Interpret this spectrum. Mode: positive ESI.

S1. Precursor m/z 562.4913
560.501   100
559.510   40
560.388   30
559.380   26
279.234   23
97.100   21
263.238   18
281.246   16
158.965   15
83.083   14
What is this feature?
Tentative composition C36H65O4+. The selected precursor is its M+1 isotope peak. Retention 581 s.

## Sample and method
Sample origin: Homo sapiens
Mass spectrometer: impact
Sample metadata: method: C18 reverse phase, ESI positive, Maxis Impact HD; time: day 18; material: feces; extract: ethanol-water (9:1); clinical group: healthy
Study: Malawi Legume Study
Tags: Stool, metabolomics
Accession: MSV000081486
